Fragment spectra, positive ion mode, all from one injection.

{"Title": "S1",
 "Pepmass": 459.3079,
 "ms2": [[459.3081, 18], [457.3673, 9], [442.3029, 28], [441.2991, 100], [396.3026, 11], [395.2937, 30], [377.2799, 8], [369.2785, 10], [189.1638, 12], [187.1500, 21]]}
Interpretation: Ion formula probably C28H43O5+. A better scan would help confirm this. Confidence 0.77. Elutes at 5.5 min.
Fragment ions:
  459.3081 precursor
  441.2991 C28H41O4+ (H2O lost)
  395.2937 C27H39O2+ (CH2O2 + H2O lost)
  377.2799 C27H37O+ (CH6O4 lost)
  369.2785 C25H37O2+ (C3H6O3 lost)
  189.1638 C14H21+
  187.1500 C14H19+

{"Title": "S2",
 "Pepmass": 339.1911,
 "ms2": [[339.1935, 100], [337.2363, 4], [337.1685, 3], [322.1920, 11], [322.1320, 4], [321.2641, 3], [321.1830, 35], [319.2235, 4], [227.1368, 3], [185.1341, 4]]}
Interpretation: Ion formula probably C20H28NaO3+. A better scan would help confirm this. Confidence 0.70. Elutes at 5.6 min.
Possible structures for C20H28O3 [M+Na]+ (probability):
  CC(C)(O)c1ccc2c(c1)CCC1C(C)(C(=O)O)CCCC21C, p=0.22
  none of these, p=0.78
Fragment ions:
  339.1935 precursor
  321.1830 C20H26NaO2+ (H2O lost)
  185.1341 C14H17+

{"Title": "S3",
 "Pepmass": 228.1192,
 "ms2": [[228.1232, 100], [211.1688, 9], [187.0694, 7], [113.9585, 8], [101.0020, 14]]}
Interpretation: Composition C9H19NNaO4+; not identified further. Another ion of the same compound would help confirm this. Elutes at 5.6 min.

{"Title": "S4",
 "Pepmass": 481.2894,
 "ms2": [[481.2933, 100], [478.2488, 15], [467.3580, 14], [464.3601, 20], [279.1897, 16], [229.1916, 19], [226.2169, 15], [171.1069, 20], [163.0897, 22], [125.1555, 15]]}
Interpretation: Ion formula probably C28H42NaO5+. Another ion of the same compound would help confirm this. Much of the strong signal is not assigned to this ion. Elutes at 5.6 min.

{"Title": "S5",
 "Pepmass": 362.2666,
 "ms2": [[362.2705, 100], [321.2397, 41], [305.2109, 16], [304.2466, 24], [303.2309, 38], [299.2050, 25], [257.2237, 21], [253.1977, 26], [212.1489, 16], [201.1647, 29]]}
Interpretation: Ion formula probably C22H36NO3+. Confidence 0.69. Elutes at 5.6 min.
Possible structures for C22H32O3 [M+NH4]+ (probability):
  Testosterone propionate, CCC(=O)OC1CCC2C3CCC4=CC(=O)CCC4(C)C3CCC12C, p=0.10
  none of these, p=0.90
Fragment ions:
  362.2705 precursor
  321.2397 C20H33O3+ (C2H3N lost)
  305.2109 C19H29O3+ (C3H7N lost)
  303.2309 C20H31O2+ (C2H5NO lost)
  257.2237 C19H29+
  253.1977 C19H25+
  201.1647 C15H21+

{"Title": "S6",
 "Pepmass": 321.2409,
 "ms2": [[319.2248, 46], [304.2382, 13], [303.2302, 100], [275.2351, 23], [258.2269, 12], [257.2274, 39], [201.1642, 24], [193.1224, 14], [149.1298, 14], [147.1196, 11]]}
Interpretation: Ion C20H33O3+, likely [M+H]+ of C20H32O3; structure open. Confidence 0.84. Elutes at 5.6 min.
Possible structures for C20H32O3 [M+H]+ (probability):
  6-Oxocativic acid, CC1=CC(=O)C2C(C)(C)CCCC2(C)C1CCC(C)CC(=O)O, p=0.06
  Isocupressic acid, C=C1CCC2C(C)(C(=O)O)CCCC2(C)C1CCC(C)=CCO, p=0.05
  CC1(C(=O)O)CCCC2(C)C3CCC4CC3(CCC12)CC4CO, p=0.05
  none of these, p=0.84
Fragment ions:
  303.2302 C20H31O2+ (H2O lost)
  275.2351 C19H31O+ (CH2O2 lost)
  257.2274 C19H29+ (CH2O2 + H2O lost)
  201.1642 C15H21+
  193.1224 C12H17O2+

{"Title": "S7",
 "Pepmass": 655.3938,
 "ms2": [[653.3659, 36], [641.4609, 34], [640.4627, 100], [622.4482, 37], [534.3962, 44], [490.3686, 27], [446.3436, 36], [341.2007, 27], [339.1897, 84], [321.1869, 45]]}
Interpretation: Ion formula probably C40H56NaO6+. A better scan would help confirm this. Much of the strong signal is not assigned to this ion. Elutes at 5.6 min.

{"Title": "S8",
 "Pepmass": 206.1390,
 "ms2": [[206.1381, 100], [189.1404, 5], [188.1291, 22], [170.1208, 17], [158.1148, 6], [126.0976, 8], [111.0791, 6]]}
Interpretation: Ion C9H20NO4+, likely [M+H]+ of C9H19NO4; structure open. Elutes at 5.6 min.

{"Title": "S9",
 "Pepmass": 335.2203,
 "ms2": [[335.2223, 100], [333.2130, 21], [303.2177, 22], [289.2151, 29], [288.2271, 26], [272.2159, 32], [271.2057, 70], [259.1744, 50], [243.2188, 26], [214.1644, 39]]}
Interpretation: Ion C20H31O4+, likely [M+H]+ of C20H30O4; structure open. Much of the strong signal is not assigned to this ion. Elutes at 5.6 min.

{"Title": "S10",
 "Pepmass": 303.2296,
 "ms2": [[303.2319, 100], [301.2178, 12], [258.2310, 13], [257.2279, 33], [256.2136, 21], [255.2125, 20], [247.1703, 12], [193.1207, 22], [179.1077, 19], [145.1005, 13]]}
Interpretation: Ion formula probably C20H31O2+. Elutes at 5.6 min.

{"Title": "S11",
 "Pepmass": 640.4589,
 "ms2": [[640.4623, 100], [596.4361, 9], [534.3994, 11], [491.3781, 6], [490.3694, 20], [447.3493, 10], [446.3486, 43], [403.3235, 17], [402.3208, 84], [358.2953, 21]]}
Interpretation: Tentative formulas, best first: C39H62NO6+ (score 0.14, explains 95%). Elutes at 5.6 min.

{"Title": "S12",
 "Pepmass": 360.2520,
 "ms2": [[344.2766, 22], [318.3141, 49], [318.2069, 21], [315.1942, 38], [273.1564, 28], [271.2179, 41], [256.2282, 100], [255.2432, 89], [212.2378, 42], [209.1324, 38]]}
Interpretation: Ion formula probably C22H34NO3+. Another ion of the same compound would help confirm this. Elutes at 5.7 min.

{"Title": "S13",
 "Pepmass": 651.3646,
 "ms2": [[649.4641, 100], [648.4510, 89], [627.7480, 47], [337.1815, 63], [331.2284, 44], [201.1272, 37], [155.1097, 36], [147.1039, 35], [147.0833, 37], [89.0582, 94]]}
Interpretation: Composition C40H52NaO6+; not identified further. A better scan would help confirm this. Elutes at 5.7 min.

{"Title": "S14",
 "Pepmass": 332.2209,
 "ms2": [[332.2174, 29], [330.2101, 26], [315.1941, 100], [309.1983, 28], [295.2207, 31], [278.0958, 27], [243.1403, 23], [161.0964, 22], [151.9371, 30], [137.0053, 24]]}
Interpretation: Ion formula probably C20H30NO3+. Much of the strong signal is not assigned to this ion. Elutes at 5.7 min.

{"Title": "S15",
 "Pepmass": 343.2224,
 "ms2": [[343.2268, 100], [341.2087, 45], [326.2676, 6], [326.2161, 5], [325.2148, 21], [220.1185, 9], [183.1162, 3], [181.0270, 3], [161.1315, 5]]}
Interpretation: Ion formula probably C20H32NaO3+. Elutes at 5.8 min.

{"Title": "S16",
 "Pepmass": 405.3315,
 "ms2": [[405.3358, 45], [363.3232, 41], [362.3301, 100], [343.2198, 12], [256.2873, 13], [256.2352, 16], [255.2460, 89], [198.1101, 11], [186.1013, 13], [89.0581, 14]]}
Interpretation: Mass differences fit C2H2O to 363.3232. Small ions: 89.0581 C4H9O2+. Elutes at 5.8 min.

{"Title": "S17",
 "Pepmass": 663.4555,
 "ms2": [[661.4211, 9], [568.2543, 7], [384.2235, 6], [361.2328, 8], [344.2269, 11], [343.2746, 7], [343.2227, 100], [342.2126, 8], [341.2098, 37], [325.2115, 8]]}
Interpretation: Ion formula probably C40H64NaO6+. Confidence 0.83. Elutes at 5.8 min.
Fragment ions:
  325.2115 C20H30NaO2+

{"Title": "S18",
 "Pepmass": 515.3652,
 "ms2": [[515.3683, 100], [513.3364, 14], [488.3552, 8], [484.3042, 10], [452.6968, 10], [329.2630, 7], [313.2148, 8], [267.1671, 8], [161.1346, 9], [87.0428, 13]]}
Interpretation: Mass differences fit HCN to 488.3552. Small ions: 87.0428 C4H7O2+. Elutes at 5.8 min.

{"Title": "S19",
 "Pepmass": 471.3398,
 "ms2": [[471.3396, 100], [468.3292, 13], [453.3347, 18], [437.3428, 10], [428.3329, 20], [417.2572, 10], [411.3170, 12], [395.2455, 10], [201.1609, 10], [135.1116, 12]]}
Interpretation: Mass differences fit HNCO to 428.3329, C2H4O2 to 411.3170. Elutes at 5.8 min.

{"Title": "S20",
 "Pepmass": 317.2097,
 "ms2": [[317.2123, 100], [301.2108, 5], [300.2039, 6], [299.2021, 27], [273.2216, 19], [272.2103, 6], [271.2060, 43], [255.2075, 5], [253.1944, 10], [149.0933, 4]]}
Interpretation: Ion C20H29O3+, likely [M+H]+ of C20H28O3; structure open. Confidence 0.87. Elutes at 5.8 min.
Fragment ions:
  317.2123 precursor
  299.2021 C20H27O2+ (H2O lost)
  273.2216 C19H29O+ (CO2 lost)
  271.2060 C19H27O+ (CH2O2 lost)
  255.2075 C19H27+ (CH2O3 lost)
  253.1944 C19H25+ (CH2O2 + H2O lost)

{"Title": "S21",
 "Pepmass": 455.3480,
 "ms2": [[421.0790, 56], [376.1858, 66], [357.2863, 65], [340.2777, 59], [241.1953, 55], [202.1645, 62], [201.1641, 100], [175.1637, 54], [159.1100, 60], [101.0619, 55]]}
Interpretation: Ion formula probably C30H47O3+. A better scan would help confirm this. Much of the strong signal is not assigned to this ion. Elutes at 5.8 min.

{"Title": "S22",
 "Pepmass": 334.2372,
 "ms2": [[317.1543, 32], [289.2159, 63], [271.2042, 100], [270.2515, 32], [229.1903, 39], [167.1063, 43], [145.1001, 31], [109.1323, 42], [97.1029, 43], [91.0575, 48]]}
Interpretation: Ion formula probably C20H32NO3+. Elutes at 5.8 min.

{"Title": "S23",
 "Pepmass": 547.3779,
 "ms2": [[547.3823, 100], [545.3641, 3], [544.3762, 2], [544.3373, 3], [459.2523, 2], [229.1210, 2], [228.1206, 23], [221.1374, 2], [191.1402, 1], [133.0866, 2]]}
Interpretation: Tentative formulas, best first: C28H55N2O6S+ (score 0.09, explains 81%). Elutes at 5.9 min.

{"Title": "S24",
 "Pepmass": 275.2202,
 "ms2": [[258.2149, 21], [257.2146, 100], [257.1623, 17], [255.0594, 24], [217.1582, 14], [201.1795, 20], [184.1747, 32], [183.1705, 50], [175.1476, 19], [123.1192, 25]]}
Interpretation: Composition C15H31O4+; not identified further. A better scan would help confirm this. Much of the strong signal is not assigned to this ion. Elutes at 5.9 min.

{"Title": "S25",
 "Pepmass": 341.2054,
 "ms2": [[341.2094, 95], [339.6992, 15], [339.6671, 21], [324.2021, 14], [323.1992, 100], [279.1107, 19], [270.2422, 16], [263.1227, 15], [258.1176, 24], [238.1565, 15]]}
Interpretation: Composition C20H30NaO3+; not identified further. Another ion of the same compound would help confirm this. Elutes at 5.9 min.

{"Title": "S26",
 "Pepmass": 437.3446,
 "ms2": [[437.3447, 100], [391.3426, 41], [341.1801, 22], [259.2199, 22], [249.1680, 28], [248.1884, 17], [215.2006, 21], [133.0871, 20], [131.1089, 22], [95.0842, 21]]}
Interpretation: Ion formula probably C30H45O2+. A better scan would help confirm this. Much of the strong signal is not assigned to this ion. Elutes at 5.9 min.

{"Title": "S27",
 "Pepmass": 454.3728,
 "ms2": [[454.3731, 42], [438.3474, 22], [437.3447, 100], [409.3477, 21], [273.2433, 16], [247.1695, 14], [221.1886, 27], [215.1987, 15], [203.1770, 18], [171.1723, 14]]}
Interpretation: Tentative formulas, best first: C30H48NO2+ (score 0.26, explains 77%). Mass differences fit NH3 to 437.3447, CH3NO to 409.3477. Elutes at 5.9 min.

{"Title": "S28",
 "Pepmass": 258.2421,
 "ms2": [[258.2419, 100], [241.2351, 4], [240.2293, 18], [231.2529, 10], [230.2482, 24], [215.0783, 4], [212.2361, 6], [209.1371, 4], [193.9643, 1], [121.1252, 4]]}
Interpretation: Ion formula probably C15H32NO2+. A better scan would help confirm this. Confidence 0.74. Elutes at 5.9 min.
Fragment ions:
  258.2419 precursor
  240.2293 C15H30NO+ (H2O lost)
  230.2482 C14H32NO+ (CO lost)
  212.2361 C14H30N+ (CH2O2 lost)

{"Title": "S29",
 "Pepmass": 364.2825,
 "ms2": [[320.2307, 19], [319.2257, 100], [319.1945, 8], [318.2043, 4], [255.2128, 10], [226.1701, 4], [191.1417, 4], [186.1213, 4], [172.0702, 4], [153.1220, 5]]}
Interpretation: Tentative formulas, best first: C22H38NO3+ (score 0.52, explains 45%). Top candidate: [M+H]+ of C22H37NO3. If C22H38NO3+: peaks explained: 319.2257 C20H31O3+, 255.2128 C19H27+. Mass differences fit C2H7N to 319.2257. Elutes at 6.0 min.

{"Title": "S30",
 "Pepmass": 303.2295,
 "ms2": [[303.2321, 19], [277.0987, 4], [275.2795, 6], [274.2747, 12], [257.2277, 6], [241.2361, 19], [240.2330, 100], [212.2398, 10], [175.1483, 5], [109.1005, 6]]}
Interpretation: Ion formula probably C20H31O2+. A better scan would help confirm this. Much of the strong signal is not assigned to this ion. Elutes at 6.0 min.

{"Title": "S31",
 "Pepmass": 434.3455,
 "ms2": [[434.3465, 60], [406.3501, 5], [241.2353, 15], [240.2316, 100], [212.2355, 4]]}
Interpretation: Ion C23H48NO6+, likely [M+H]+ of C23H47NO6; structure open. Confidence 0.84. Elutes at 6.0 min.
Possible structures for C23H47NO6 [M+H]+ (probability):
  CCCCCCCCCCCCN(C=O)CCOCCOCCOCCOCCO (in silico), p=0.23
  none of these, p=0.77
Fragment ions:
  434.3465 precursor
  406.3501 C22H48NO5+ (CO lost)
  240.2316 C15H30NO+
  212.2355 C14H30N+

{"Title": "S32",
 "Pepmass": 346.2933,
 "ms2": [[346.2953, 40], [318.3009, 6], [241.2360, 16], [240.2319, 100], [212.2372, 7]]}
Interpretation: Ion C19H40NO4+, likely [M+H]+ of C19H39NO4; structure open. Confidence 0.82. Elutes at 6.0 min.
Possible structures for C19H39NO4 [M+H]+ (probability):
  CCCCCCCCCCCCN(C=O)CCOCCOCCO (in silico), p=0.15
  none of these, p=0.85
Fragment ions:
  346.2953 precursor
  318.3009 C18H40NO3+ (CO lost)
  240.2319 C15H30NO+
  212.2372 C14H30N+

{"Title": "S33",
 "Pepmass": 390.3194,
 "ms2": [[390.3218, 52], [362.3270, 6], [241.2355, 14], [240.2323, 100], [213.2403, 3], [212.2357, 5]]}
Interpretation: Ion C21H44NO5+, likely [M+H]+ of C21H43NO5; structure open. Confidence 0.82. Elutes at 6.1 min.
Possible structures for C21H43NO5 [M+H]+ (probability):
  CCCCCCCCCCCCN(C=O)CCOCCOCCOCCO (in silico), p=0.23
  none of these, p=0.77
Fragment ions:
  390.3218 precursor
  362.3270 C20H44NO4+ (CO lost)
  240.2323 C15H30NO+
  212.2357 C14H30N+

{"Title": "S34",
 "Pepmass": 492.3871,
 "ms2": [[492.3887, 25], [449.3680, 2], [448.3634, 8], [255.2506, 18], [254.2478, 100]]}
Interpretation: Ion formula probably C26H54NO7+. Confidence 0.68. Elutes at 6.1 min.
Fragment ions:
  492.3887 precursor
  448.3634 C24H50NO6+ (C2H4O lost)
  254.2478 C16H32NO+

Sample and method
Instrument: maXis
Run details: run type: blank
Study: skin swabs
Keywords: skin swabs, lesions
Accession: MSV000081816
